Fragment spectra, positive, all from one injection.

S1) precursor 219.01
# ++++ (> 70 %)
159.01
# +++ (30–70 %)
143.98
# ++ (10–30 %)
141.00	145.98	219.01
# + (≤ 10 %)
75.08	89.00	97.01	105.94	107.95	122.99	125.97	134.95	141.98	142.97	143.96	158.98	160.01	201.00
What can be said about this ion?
Likely inorganic or metal-containing ion. A better scan would help confirm this. It comes off at 1.0 min.

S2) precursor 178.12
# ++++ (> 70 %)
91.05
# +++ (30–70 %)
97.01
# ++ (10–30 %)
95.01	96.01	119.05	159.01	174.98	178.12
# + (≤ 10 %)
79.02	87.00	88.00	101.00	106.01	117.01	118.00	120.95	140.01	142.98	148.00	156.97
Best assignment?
Best ion formula, uncertain: C11H16NO+. It comes off at 1.6 min.

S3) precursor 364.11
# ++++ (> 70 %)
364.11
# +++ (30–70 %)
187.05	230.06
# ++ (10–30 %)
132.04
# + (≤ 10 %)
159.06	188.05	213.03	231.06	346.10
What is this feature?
[M+H]+ of C16H17N3O7, probably 7,8-Didemethyl-8-hydroxy-5-deazariboflavin, O=c1nc2n(CC(O)C(O)C(O)CO)c3cc(O)ccc3cc-2c(=O)[nH]1. It comes off at 1.9 min.
Candidates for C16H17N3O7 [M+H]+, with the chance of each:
  7,8-Didemethyl-8-hydroxy-5-deazariboflavin, O=c1nc2n(CC(O)C(O)C(O)CO)c3cc(O)ccc3cc-2c(=O)[nH]1 (0.74)
  not listed (0.26)

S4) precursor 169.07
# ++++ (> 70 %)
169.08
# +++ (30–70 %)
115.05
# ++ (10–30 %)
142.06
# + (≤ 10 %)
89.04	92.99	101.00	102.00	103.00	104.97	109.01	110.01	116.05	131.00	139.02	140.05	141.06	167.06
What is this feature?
Likely formula C11H8N2 ([M+H]+, ion C11H9N2+). It comes off at 2.1 min.

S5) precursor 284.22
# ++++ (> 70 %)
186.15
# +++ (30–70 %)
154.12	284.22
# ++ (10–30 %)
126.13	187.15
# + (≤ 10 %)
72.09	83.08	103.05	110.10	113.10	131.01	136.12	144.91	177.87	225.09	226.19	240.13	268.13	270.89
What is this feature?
Likely formula C16H29NO3 ([M+H]+, ion C16H30NO3+). It comes off at 2.4 min.

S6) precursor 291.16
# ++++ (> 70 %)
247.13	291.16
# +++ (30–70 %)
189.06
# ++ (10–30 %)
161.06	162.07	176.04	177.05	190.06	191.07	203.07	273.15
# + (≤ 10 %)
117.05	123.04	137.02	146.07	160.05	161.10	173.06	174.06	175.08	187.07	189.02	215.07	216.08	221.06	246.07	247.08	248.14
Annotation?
Likely formula C17H22O4 ([M+H]+, ion C17H23O4+). It comes off at 3.2 min.

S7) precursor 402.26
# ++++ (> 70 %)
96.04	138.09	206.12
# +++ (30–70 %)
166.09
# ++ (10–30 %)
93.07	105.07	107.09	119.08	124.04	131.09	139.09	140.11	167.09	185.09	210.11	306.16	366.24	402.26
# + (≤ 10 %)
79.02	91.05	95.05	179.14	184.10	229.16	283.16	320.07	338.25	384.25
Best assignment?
Likely formula C24H35NO4 ([M+H]+, ion C24H36NO4+). It comes off at 3.2 min.
Candidates, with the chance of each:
  Aspochalasin M, CC1=CC2C=C(C)C(C)C3C(CC(C)C)NC(=O)C23C(=O)CCC(O)C(=O)CC1 as [M+H]+ (0.17)
  Aspochalasin E, CC1=CC2C=C(C)C(C)C3C(CC(C)C)NC(=O)C23C(=O)CC(O)C(O)C(O)CC1 as [M+H-H2O]+ (0.09)
  Aspergillin PZ, CC1=CC2C3C(CC(=O)C24C(=O)NC(CC(C)C)C4C1C)C1OC3(C)CCC1O as [M+H]+ (0.07)
  Aspochalasin S, CC1=CC2C=C(C)C(C)C3C(CC(C)C)NC(=O)C23C(=O)CC(O)C(=O)CCC1 as [M+H]+ (0.04)
  not listed (0.63)

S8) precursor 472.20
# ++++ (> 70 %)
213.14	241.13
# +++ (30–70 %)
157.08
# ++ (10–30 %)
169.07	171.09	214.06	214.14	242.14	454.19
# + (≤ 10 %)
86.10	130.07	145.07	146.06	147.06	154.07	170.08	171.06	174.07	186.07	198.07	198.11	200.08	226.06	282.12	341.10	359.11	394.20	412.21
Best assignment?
Likely formula C26H25N5O4 ([M+H]+, ion C26H26N5O4+). Class: Diazanaphthalenes. It comes off at 3.2 min.
Candidates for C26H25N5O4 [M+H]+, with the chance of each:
  Cottoquinazoline C, CCC(C)C1C(=O)N2c3ccccc3C3(O)CC4C(=O)NC(c5nc6ccccc6c(=O)n54)N1C23 (0.38)
  not listed (0.62)

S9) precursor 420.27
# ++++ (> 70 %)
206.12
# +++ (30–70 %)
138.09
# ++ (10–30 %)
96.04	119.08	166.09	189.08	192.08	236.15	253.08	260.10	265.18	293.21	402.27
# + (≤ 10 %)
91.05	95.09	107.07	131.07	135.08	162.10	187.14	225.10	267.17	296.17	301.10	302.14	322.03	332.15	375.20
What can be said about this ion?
Likely formula C24H37NO5 ([M+H]+, ion C24H38NO5+). It comes off at 3.2 min.
Candidates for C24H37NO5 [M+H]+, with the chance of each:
  Aspochalasin E, CC1=CC2C=C(C)C(C)C3C(CC(C)C)NC(=O)C23C(=O)CC(O)C(O)C(O)CC1 (0.43)
  not listed (0.57)

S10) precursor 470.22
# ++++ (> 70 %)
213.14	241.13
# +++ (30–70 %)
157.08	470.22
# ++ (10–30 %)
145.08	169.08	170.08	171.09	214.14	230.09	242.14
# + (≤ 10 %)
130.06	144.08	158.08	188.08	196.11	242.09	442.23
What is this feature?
Best ion formula, uncertain: C27H28N5O3+. Class: Diazanaphthalenes. It comes off at 3.3 min.
Candidates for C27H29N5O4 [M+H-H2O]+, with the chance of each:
  Fumiquinazoline I, CC(C)CC1NC2N(C1=O)c1ccccc1C2(O)CC1C(=O)NC(C)c2nc3ccccc3c(=O)n21 (0.30)
  not listed (0.70)

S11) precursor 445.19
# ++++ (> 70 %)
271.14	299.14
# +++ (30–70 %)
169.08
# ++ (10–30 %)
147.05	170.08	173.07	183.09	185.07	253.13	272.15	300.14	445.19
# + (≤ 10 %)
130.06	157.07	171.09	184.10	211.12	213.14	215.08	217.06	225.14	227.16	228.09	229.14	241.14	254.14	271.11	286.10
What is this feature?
Likely formula C25H24N4O4 ([M+H]+, ion C25H25N4O4+). It comes off at 3.6 min.
Candidates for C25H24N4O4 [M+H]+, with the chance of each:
  Versiquinazoline H, CCC(C)C1C(=O)N2c3ccccc3C3(O)CC(n4cnc5ccccc5c4=O)C(=O)N1C23 (0.15)
  Isopropylchaetominine, CC(C)CC1C(=O)N2c3ccccc3C3(O)CC(n4cnc5ccccc5c4=O)C(=O)N1C23 (0.06)
  not listed (0.79)

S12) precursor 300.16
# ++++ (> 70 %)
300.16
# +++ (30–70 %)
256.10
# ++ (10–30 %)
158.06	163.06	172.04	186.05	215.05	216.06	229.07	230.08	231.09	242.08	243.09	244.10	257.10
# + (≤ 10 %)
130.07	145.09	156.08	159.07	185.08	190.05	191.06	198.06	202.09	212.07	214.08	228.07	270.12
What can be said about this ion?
Likely formula C18H21NO3 ([M+H]+, ion C18H22NO3+). It comes off at 3.8 min.

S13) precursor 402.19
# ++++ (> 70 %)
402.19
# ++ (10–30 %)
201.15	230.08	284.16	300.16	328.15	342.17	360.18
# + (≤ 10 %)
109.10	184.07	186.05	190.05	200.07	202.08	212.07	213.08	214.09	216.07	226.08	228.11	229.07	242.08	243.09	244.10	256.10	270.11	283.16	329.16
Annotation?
Tentatively CCC(C)C=C(C)C=Cc1cc2c(cn1)C(=O)C(C)(OC(C)=O)C2(O)C(=O)OC or a related isomer (C22H27NO6, [M+H]+). It comes off at 3.8 min.
Candidates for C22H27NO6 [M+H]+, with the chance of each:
  CCC(C)C=C(C)C=Cc1cc2c(cn1)C(=O)C(C)(OC(C)=O)C2(O)C(=O)OC (0.26)
  CCC(C)C=C(C)C=Cc1cc2c(cn1)C(=O)C(C)(O)C2(OC(C)=O)C(=O)OC (in silico) (0.05)
  not listed (0.69)

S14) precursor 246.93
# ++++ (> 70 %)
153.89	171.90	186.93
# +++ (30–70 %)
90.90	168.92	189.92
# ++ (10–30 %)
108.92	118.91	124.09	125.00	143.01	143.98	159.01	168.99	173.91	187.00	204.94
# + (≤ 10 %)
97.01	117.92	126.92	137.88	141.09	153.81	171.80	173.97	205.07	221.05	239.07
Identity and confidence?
Likely inorganic or metal-containing ion. A better scan would help confirm this. It comes off at 3.9 min.

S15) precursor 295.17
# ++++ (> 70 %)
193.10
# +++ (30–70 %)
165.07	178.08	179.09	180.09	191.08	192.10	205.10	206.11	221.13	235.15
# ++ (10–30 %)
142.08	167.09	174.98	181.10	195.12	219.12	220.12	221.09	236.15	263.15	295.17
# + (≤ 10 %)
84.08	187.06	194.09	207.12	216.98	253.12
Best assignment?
Best ion formula, uncertain: C20H23O2+. It comes off at 4.1 min.

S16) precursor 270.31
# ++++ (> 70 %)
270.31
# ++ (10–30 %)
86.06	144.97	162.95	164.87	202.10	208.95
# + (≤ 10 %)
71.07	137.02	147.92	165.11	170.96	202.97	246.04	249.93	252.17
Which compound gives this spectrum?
Best ion formula, uncertain: C18H40N+. A better scan would help confirm this. It comes off at 4.1 min.

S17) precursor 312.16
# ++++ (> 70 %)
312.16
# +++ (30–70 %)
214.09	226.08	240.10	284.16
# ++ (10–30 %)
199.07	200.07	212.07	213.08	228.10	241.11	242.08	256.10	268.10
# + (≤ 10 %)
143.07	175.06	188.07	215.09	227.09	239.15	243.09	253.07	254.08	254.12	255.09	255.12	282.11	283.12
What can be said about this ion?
Likely formula C19H21NO3 ([M+H]+, ion C19H22NO3+). It comes off at 4.2 min.

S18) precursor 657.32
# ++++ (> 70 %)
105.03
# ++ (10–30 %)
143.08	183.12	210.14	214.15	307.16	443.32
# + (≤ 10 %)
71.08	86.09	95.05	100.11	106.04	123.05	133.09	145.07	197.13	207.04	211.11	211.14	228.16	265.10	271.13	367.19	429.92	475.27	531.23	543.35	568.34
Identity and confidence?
Tentatively CCC(C)C(=O)OC1CC(C)(O)C23OC(C)(C)C(CC(OC(=O)c4ccccc4)C2(COC(C)=O)C1OC(=O)C(C)CC)C3OC(C)=O (C36H50O12, [M+H-H2O]+). It comes off at 4.4 min.
Candidates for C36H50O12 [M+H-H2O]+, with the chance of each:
  CCC(C)C(=O)OC1CC(C)(O)C23OC(C)(C)C(CC(OC(=O)c4ccccc4)C2(COC(C)=O)C1OC(=O)C(C)CC)C3OC(C)=O (0.52)
  not listed (0.48)

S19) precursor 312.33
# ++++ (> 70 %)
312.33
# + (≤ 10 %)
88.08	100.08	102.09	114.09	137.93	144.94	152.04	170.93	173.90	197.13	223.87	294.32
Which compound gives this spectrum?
Best ion formula, uncertain: C20H42NO+. A better scan would help confirm this. It comes off at 5.3 min.

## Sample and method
Acquired on: Maxis II HD Bruker q-TOF
Study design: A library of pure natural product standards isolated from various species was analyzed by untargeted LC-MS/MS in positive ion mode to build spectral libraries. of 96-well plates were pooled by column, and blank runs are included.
Run type: standard
Project: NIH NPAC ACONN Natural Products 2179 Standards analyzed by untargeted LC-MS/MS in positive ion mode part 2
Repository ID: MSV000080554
